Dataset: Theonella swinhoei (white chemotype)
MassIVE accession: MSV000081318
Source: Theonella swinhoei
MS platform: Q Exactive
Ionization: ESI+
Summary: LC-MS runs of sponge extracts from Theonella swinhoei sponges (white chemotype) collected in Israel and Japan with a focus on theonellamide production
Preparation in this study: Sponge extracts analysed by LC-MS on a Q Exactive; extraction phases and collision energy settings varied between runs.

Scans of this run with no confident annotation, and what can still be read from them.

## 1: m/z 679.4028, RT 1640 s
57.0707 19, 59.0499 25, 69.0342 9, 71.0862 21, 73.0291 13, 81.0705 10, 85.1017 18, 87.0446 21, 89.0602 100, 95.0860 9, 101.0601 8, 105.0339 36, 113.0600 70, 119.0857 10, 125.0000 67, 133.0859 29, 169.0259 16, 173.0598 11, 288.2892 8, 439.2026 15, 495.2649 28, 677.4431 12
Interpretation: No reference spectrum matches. No confident formula. By mass alone: 119.0857 C9H11+, 113.0600 C6H9O2+, 101.0601 C5H9O2+, 95.0860 C7H11+, 89.0602 C4H9O2+, 87.0446 C4H7O2+, 85.1017 C6H13+, 81.0705 C6H9+, 73.0291 C3H5O2+, 71.0862 C5H11+, 69.0342 C4H5O+, 59.0499 C3H7O+, 57.0707 C4H9+.

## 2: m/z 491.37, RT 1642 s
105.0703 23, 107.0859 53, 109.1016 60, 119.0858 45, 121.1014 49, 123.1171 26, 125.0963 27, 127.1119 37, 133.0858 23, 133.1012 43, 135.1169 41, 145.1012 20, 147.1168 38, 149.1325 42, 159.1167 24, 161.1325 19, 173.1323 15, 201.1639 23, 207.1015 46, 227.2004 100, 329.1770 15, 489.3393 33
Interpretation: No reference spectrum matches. No confident formula. By mass alone: 149.1325 C11H17+, 147.1168 C11H15+, 145.1012 C11H13+, 135.1169 C10H15+, 123.1171 C9H15+, 121.1014 C9H13+, 119.0858 C9H11+, 109.1016 C8H13+, 107.0859 C8H11+, 105.0703 C8H9+.

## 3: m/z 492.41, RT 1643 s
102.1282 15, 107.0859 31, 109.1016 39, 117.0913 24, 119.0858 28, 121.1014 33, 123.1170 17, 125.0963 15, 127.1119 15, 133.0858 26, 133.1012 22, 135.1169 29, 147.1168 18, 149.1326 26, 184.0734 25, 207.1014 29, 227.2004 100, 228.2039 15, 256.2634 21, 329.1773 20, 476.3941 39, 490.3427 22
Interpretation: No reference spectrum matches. No confident formula. By mass alone: 149.1326 C11H17+, 135.1169 C10H15+, 123.1170 C9H15+, 121.1014 C9H13+, 119.0858 C9H11+, 117.0913 C6H13O2+, 109.1016 C8H13+, 107.0859 C8H11+, 102.1282 C6H16N+.

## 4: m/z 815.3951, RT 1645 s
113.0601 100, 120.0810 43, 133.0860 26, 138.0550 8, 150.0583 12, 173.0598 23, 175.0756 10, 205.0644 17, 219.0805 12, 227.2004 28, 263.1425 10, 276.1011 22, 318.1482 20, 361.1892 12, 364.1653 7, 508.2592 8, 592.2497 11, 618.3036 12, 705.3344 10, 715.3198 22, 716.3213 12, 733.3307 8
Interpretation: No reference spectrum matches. No confident formula. By mass alone: 120.0810 C8H10N+, 113.0601 C6H9O2+.

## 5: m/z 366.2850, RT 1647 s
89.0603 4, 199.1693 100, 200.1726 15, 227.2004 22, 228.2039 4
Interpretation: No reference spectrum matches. No confident formula.

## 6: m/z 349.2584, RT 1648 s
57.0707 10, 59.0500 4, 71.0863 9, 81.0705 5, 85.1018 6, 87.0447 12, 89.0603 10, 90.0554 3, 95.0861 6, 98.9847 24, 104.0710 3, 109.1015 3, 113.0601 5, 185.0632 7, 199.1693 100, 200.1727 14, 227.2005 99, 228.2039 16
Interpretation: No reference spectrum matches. No confident formula. By mass alone: 95.0861 C7H11+, 89.0603 C4H9O2+, 87.0447 C4H7O2+, 85.1018 C6H13+, 71.0863 C5H11+, 57.0707 C4H9+.

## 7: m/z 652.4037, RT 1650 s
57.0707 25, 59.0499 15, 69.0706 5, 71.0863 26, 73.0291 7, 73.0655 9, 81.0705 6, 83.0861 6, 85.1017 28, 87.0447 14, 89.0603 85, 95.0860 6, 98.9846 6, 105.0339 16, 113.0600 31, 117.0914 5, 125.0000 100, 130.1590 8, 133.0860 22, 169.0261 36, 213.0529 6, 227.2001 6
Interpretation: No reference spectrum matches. No confident formula. By mass alone: 130.1590 C8H20N+, 113.0600 C6H9O2+, 95.0860 C7H11+, 89.0603 C4H9O2+, 87.0447 C4H7O2+, 85.1017 C6H13+, 83.0861 C6H11+, 81.0705 C6H9+, 73.0655 C4H9O+, 73.0291 C3H5O2+, 71.0863 C5H11+, 59.0499 C3H7O+, 57.0707 C4H9+.

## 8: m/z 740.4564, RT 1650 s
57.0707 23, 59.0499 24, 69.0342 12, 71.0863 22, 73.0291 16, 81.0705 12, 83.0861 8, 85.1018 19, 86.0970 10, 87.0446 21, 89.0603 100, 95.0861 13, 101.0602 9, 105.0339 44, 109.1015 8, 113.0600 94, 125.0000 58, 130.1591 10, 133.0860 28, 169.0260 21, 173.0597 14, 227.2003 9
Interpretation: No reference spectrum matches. No confident formula. By mass alone: 130.1591 C8H20N+, 113.0600 C6H9O2+, 109.1015 C8H13+, 101.0602 C5H9O2+, 95.0861 C7H11+, 89.0603 C4H9O2+, 87.0446 C4H7O2+, 86.0970 C5H12N+, 85.1018 C6H13+, 83.0861 C6H11+, 81.0705 C6H9+, 73.0291 C3H5O2+, 71.0863 C5H11+, 69.0342 C4H5O+, 59.0499 C3H7O+, 57.0707 C4H9+.

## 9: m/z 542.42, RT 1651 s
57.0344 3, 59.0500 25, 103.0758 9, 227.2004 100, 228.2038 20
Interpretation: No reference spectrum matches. No confident formula. By mass alone: 103.0758 C5H11O2+, 59.0500 C3H7O+.

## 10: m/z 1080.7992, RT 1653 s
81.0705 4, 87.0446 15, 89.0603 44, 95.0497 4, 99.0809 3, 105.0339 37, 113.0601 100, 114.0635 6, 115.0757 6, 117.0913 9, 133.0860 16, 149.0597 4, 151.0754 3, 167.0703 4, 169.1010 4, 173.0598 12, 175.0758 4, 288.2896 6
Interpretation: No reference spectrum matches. No confident formula. By mass alone: 117.0913 C6H13O2+, 115.0757 C6H11O2+, 113.0601 C6H9O2+, 89.0603 C4H9O2+, 87.0446 C4H7O2+.

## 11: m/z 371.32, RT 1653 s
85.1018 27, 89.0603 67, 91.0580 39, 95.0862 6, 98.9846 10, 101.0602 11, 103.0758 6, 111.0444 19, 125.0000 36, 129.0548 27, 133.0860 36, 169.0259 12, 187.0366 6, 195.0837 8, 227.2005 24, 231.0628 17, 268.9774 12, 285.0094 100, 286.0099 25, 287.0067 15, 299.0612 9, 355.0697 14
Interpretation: Reads as siloxane background ion. (p = 0.95)

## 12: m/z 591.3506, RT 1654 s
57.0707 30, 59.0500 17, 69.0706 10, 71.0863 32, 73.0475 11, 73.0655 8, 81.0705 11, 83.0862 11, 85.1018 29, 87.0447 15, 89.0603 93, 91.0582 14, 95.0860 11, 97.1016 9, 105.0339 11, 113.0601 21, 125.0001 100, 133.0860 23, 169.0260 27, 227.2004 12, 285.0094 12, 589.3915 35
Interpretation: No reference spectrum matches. No confident formula. By mass alone: 113.0601 C6H9O2+, 97.1016 C7H13+, 95.0860 C7H11+, 89.0603 C4H9O2+, 87.0447 C4H7O2+, 85.1018 C6H13+, 83.0862 C6H11+, 81.0705 C6H9+, 73.0655 C4H9O+, 71.0863 C5H11+, 69.0706 C5H9+, 59.0500 C3H7O+, 57.0707 C4H9+.

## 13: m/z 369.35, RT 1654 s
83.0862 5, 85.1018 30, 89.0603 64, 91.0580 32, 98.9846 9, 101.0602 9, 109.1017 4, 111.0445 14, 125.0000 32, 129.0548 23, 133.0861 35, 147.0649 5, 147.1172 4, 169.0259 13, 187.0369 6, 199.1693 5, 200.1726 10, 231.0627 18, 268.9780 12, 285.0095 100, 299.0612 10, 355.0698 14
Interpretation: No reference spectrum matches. No confident formula. By mass alone: 111.0445 C6H7O2+, 101.0602 C5H9O2+, 89.0603 C4H9O2+, 85.1018 C6H13+.

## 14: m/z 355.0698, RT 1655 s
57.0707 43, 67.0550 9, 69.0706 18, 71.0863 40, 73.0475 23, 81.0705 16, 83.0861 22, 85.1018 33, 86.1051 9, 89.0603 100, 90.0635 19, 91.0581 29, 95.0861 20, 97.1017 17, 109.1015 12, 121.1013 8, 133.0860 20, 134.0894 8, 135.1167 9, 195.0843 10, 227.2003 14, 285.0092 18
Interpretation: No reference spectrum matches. No confident formula. By mass alone: 135.1167 C10H15+, 121.1013 C9H13+, 109.1015 C8H13+, 97.1017 C7H13+, 95.0861 C7H11+, 89.0603 C4H9O2+, 85.1018 C6H13+, 83.0861 C6H11+, 81.0705 C6H9+, 71.0863 C5H11+, 69.0706 C5H9+, 67.0550 C5H7+, 57.0707 C4H9+.

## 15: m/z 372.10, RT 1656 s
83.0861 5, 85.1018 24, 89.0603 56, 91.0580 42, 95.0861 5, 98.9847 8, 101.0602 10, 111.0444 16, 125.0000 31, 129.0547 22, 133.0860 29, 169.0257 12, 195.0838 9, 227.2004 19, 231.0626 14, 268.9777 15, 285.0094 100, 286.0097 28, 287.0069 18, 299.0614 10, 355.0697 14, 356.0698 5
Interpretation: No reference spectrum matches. No confident formula. By mass alone: 111.0444 C6H7O2+, 101.0602 C5H9O2+, 89.0603 C4H9O2+, 85.1018 C6H13+.

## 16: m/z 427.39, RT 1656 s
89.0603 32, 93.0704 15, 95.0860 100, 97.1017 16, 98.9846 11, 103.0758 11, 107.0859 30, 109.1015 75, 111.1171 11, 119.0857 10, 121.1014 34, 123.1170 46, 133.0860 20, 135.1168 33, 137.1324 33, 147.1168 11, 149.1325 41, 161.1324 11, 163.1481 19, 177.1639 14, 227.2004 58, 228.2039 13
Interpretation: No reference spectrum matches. No confident formula. By mass alone: 149.1325 C11H17+, 147.1168 C11H15+, 137.1324 C10H17+, 135.1168 C10H15+, 123.1170 C9H15+, 121.1014 C9H13+, 119.0857 C9H11+, 111.1171 C8H15+, 109.1015 C8H13+, 107.0859 C8H11+, 103.0758 C5H11O2+, 97.1017 C7H13+, 95.0860 C7H11+, 93.0704 C7H9+, 89.0603 C4H9O2+.

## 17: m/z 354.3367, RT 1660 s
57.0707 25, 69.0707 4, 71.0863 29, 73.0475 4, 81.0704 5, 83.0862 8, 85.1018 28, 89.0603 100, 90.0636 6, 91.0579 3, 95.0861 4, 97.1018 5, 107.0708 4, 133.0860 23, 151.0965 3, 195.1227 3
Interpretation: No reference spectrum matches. No confident formula. By mass alone: 89.0603 C4H9O2+, 85.1018 C6H13+, 83.0862 C6H11+, 71.0863 C5H11+, 57.0707 C4H9+.

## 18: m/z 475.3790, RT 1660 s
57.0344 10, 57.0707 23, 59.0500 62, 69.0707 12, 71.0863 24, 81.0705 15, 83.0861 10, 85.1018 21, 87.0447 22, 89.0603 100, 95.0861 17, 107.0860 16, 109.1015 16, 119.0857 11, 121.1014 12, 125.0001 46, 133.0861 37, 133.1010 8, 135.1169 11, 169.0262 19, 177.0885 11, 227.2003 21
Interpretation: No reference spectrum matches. No confident formula. By mass alone: 135.1169 C10H15+, 121.1014 C9H13+, 119.0857 C9H11+, 109.1015 C8H13+, 107.0860 C8H11+, 95.0861 C7H11+, 89.0603 C4H9O2+, 87.0447 C4H7O2+, 85.1018 C6H13+, 83.0861 C6H11+, 81.0705 C6H9+, 71.0863 C5H11+, 69.0707 C5H9+, 59.0500 C3H7O+, 57.0707 C4H9+, 57.0344 C3H5O+.

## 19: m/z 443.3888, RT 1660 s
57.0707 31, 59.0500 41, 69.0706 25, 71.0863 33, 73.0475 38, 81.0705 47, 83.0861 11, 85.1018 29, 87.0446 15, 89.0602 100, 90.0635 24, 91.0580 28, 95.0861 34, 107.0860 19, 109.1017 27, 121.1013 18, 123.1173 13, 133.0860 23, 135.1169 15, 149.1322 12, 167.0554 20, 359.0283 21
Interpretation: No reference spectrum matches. No confident formula. By mass alone: 135.1169 C10H15+, 123.1173 C9H15+, 121.1013 C9H13+, 109.1017 C8H13+, 107.0860 C8H11+, 95.0861 C7H11+, 89.0602 C4H9O2+, 87.0446 C4H7O2+, 85.1018 C6H13+, 83.0861 C6H11+, 81.0705 C6H9+, 71.0863 C5H11+, 69.0706 C5H9+, 59.0500 C3H7O+, 57.0707 C4H9+.

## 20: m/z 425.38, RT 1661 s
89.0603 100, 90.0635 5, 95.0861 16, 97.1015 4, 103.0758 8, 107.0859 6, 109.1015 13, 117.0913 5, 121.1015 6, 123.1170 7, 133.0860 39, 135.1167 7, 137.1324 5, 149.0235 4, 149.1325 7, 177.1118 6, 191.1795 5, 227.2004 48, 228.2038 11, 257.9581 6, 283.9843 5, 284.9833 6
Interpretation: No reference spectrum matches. No confident formula. By mass alone: 149.1325 C11H17+, 137.1324 C10H17+, 135.1167 C10H15+, 123.1170 C9H15+, 121.1015 C9H13+, 109.1015 C8H13+, 107.0859 C8H11+, 103.0758 C5H11O2+, 95.0861 C7H11+, 89.0603 C4H9O2+.

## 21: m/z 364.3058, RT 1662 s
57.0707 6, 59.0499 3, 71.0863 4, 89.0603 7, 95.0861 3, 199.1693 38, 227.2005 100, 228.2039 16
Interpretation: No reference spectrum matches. No confident formula. By mass alone: 89.0603 C4H9O2+, 57.0707 C4H9+.

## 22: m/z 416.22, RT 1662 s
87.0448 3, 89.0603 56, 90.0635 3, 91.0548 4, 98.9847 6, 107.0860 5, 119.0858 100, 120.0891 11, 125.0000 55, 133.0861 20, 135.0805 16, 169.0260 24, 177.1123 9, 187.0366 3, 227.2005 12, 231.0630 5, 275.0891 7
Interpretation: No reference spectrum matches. No confident formula. By mass alone: 119.0858 C9H11+, 89.0603 C4H9O2+.
